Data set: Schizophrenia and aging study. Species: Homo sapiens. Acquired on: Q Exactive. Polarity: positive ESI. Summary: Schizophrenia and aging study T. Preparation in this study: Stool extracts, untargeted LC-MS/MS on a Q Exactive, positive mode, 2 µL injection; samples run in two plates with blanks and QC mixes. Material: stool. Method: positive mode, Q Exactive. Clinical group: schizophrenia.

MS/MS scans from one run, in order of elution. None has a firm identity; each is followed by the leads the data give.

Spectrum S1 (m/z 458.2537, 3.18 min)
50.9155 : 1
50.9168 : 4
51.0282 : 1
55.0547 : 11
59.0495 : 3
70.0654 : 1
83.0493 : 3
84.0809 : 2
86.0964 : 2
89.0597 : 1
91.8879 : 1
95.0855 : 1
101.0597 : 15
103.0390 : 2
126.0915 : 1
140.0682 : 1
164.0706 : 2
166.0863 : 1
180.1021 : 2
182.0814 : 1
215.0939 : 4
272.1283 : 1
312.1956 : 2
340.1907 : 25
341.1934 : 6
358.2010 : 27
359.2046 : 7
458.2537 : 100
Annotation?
Ion C26H36NO6+, likely [M+H]+ of C26H35NO6; structure open. Estimated probability 0.73.
Peak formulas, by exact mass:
  55.0547 C4H7+
  59.0495 C3H7O+
  70.0654 C4H8N+
  83.0493 C5H7O+
  84.0809 C5H10N+
  86.0964 C5H12N+
  95.0855 C7H11+
  101.0597 C5H9O2+
  103.0390 C4H7O3+
  126.0915 C7H12NO+
  164.0706 C9H10NO2+
  166.0863 C9H12NO2+
  180.1021 C10H14NO2+
  182.0814 C9H12NO3+
  215.0939 C13H13NO2+•
  272.1283 C16H18NO3+ loss of C10H18O3
  312.1956 C20H26NO2+ loss of C6H10O4
  340.1907 C21H26NO3+ loss of C5H10O3
  358.2010 C21H28NO4+ loss of C5H8O2
  458.2537 C26H36NO6+ (precursor)

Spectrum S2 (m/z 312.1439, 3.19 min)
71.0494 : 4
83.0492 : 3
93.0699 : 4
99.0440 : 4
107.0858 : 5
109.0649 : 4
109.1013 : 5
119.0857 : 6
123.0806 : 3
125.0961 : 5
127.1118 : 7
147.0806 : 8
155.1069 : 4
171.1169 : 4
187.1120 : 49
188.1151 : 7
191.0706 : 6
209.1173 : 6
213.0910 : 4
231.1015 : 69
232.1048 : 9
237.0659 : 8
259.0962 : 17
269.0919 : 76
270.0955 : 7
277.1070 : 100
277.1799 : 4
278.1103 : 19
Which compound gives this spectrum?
Ion formula probably C15H22NO6+. Estimated probability 0.81.
Peak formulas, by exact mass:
  93.0699 C7H9+
  107.0858 C8H11+
  109.1013 C8H13+
  119.0857 C9H11+ loss of C6H11NO6
  125.0961 C8H13O+ loss of C7H9NO5
  127.1118 C8H15O+ loss of C7H7NO5
  147.0806 C10H11O+ loss of C5H11NO5
  187.1120 C13H15O+ loss of C2H7NO5
  191.0706 C11H11O3+ loss of C4H11NO3
  209.1173 C12H17O3+ loss of C3H5NO3
  213.0910 C14H13O2+ loss of CH9NO4
  231.1015 C14H15O3+ loss of CH7NO3
  259.0962 C15H15O4+ loss of 2 H2O + NH3
  277.1070 C15H17O5+ loss of H2O + NH3

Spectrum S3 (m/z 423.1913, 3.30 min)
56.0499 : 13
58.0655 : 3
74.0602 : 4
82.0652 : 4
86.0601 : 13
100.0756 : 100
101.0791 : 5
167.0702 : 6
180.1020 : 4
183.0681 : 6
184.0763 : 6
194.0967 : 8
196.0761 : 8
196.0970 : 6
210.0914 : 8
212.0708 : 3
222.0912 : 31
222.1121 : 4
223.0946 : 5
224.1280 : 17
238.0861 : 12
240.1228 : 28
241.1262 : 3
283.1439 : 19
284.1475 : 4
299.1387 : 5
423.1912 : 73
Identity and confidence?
Tentatively COc1cc(O)ccc1OCCNCC(O)COc1cccc2[nH]c3ccccc3c12 or a related isomer (C24H26N2O5, [M+H]+). Estimated probability 0.53.
Peak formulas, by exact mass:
  56.0499 C3H6N+
  86.0601 C4H8NO+
  100.0756 C5H10NO+
  167.0702 C9H11O3+
  180.1020 C10H14NO2+
  184.0763 C12H10NO+
  194.0967 C14H12N+
  196.0761 C13H10NO+
  196.0970 C10H14NO3+
  210.0914 C14H12NO+
  222.0912 C15H12NO+
  222.1121 C12H16NO3+
  224.1280 C12H18NO3+ loss of C12H9NO2
  238.0861 C15H12NO2+ loss of C9H15NO3
  240.1228 C12H18NO4+ loss of C12H9NO
  283.1439 C17H19N2O2+ loss of C7H8O3
  299.1387 C17H19N2O3+ loss of C7H8O2
  423.1912 C24H27N2O5+ (precursor)
Possible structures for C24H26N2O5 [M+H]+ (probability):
  COc1cc(O)ccc1OCCNCC(O)COc1cccc2[nH]c3ccccc3c12 (0.42)
  COc1ccc(O)cc1OCCNCC(O)COc1cccc2[nH]c3ccccc3c12 (0.21)
  COc1ccccc1OCCNCC(O)COc1ccc(O)c2[nH]c3ccccc3c12 (0.04)
  something else (0.33)

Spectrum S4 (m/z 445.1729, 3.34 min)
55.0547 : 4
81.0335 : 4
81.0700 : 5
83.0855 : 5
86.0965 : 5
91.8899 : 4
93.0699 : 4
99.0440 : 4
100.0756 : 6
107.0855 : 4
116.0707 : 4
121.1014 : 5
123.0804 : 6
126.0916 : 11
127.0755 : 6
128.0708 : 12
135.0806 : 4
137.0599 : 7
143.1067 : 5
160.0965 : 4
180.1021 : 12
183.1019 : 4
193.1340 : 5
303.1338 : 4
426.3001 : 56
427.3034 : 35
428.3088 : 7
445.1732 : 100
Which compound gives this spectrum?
The ion is C24H26N2NaO5+. This ion alone may not settle the call.

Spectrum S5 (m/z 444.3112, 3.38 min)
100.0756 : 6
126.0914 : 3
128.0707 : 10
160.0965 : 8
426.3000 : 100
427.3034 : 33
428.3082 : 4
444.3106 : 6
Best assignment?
Ion C27H42NO4+, likely [M+H]+ of C27H41NO4; structure open. Estimated probability 0.89.
Peak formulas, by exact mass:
  100.0756 C5H10NO+
  128.0707 C6H10NO2+
  160.0965 C7H14NO3+
  426.3000 C27H40NO3+ loss of H2O
  444.3106 C27H42NO4+ (precursor)

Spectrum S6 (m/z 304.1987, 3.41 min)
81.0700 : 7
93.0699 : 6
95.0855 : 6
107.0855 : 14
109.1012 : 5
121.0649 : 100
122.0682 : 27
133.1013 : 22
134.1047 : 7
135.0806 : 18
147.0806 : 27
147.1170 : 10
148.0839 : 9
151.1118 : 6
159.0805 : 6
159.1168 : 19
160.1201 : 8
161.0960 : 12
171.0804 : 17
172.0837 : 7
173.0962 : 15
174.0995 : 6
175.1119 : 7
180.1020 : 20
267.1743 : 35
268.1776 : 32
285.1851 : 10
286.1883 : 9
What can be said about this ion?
Losses from the precursor: 2 H2O to 268.1776. Small ions: 151.1118 C10H15O+, 147.1170 C11H15+, 135.0806 C9H11O+, 133.1013 C10H13+, 121.0649 C8H9O+, 109.1012 C8H13+, 107.0855 C8H11+, 95.0855 C7H11+, 93.0699 C7H9+, 81.0700 C6H9+.

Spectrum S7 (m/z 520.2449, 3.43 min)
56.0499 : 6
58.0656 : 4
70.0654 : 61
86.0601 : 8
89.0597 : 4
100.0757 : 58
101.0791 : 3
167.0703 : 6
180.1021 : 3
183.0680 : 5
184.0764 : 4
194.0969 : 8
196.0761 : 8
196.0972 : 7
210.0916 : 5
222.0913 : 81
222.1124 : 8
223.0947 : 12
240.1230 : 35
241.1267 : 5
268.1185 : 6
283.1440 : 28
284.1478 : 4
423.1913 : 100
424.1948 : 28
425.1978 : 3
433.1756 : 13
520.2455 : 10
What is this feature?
Ion formula probably C29H34N3O6+. Estimated probability 0.56.
Peak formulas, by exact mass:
  56.0499 C3H6N+
  58.0656 C3H8N+
  70.0654 C4H8N+
  86.0601 C4H8NO+
  100.0757 C5H10NO+
  167.0703 C9H11O3+
  194.0969 C14H12N+
  196.0761 C13H10NO+
  196.0972 C10H14NO3+
  210.0916 C14H12NO+
  222.0913 C15H12NO+
  222.1124 C12H16NO3+
  240.1230 C12H18NO4+
  268.1185 C13H18NO5+
  283.1440 C17H19N2O2+
  423.1913 C24H27N2O5+ loss of C5H7NO
  433.1756 C25H25N2O5+ loss of C4H9NO
  520.2455 C29H34N3O6+ (precursor)

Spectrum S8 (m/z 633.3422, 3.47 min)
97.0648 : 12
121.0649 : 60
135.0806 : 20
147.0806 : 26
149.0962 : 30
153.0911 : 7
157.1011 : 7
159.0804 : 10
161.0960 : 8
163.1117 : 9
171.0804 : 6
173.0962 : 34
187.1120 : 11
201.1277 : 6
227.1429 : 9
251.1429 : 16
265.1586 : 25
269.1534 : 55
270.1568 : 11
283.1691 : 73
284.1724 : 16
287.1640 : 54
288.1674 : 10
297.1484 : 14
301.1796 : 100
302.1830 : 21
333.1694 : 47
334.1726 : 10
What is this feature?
Small ions: 163.1117 C11H15O+, 157.1011 C12H13+, 153.0911 C9H13O2+, 149.0962 C10H13O+, 135.0806 C9H11O+, 121.0649 C8H9O+, 97.0648 C6H9O+.
